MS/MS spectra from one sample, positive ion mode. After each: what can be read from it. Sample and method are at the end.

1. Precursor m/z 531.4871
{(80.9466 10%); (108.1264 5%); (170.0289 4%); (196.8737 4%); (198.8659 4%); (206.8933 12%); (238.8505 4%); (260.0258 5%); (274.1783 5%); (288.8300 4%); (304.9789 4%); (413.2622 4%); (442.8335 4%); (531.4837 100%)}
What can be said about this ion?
The ion is C32H64N2NaO2+. Another ion of the same compound would help confirm this. Observed at 424 s.

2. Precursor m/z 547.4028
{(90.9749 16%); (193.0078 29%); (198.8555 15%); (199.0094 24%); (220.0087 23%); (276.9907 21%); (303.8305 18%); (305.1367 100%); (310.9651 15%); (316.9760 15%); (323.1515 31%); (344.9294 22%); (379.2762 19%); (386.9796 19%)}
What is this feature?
Tentative composition C33H55O6+. Some main peaks are unassigned, so the spectrum may be mixed. Observed at 430 s.

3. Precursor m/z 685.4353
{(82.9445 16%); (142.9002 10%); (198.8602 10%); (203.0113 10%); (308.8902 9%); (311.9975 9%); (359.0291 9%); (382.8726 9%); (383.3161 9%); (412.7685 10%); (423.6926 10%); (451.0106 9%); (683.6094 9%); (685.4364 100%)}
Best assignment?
Likely siloxane background ion. This scan alone may not settle the call. (p = 0.93). Observed at 434 s.

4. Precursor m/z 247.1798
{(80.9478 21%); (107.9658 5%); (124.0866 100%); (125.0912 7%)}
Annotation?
Formula candidates: C15H23N2O+ (34% of fragment height). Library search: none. Observed at 434 s.

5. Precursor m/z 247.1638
{(124.0856 100%) C6H10N3+; (125.0894 17%); (129.9895 4%); (164.9540 5%); (189.1191 4%)}
What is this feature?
Tentative composition C12H19N6+. This scan alone may not settle the call. (p = 0.86). Observed at 439 s.

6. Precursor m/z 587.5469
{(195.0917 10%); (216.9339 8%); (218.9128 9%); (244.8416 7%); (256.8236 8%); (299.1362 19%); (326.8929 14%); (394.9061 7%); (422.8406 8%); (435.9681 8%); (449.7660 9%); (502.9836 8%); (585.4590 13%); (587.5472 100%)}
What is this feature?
The ion is C36H72N2NaO2+. Another ion of the same compound would help confirm this. Observed at 444 s.

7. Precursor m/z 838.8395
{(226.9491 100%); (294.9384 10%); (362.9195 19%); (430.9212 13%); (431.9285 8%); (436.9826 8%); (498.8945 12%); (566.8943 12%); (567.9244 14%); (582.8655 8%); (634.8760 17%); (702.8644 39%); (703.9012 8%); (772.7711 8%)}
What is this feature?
Probably not a sample metabolite as such: salt cluster ion, C12H8O20F6Na11+. This scan alone may not settle the call. (p = 0.71). Observed at 448 s.

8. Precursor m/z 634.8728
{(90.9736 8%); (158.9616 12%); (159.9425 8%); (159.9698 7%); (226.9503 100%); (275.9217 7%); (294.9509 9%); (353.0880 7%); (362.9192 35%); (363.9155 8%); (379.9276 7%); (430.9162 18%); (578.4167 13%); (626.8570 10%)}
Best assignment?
Likely inorganic or metal-containing ion. This scan alone may not settle the call. (p = 0.70). Observed at 448 s.

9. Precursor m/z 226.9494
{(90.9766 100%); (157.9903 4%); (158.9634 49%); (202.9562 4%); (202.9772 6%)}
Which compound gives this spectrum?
Probably not a sample metabolite as such: salt cluster ion, C3HO4F3Na3+. This scan alone may not settle the call. (p = 0.91). Observed at 449 s.

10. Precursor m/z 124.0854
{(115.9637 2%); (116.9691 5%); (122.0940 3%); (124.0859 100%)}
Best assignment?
Likely inorganic or metal-containing ion. This scan alone may not settle the call. (p = 0.73). Observed at 450 s.

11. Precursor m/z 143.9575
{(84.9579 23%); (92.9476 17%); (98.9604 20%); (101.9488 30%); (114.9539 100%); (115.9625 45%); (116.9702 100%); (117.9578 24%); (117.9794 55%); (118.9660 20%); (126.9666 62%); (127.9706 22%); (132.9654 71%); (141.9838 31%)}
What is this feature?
Likely inorganic or metal-containing ion. (p = 0.80). Observed at 451 s.

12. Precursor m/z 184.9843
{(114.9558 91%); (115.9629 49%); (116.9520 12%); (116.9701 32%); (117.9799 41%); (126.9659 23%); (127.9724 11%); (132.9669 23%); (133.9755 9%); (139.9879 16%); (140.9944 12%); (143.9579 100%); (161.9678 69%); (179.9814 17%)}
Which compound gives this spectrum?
Likely inorganic or metal-containing ion. (p = 0.80). Observed at 451 s.

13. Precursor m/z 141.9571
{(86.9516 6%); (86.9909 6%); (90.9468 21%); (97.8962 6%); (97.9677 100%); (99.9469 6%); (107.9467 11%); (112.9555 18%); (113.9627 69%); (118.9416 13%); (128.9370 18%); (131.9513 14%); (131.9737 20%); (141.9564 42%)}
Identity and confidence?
Likely inorganic or metal-containing ion. (p = 0.80). Observed at 454 s.

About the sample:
Source: Homo sapiens
Acquired on: maXis
Preparation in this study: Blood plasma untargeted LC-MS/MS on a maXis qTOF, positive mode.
Time: 120 min after dosing
Method: LC-MS/MS positive mode maXis
Clinical group: before antibiotics
Material: blood plasma
Treatment: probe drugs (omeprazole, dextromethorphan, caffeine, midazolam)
Data set: INN - Drug Metabolism Blood
Keywords: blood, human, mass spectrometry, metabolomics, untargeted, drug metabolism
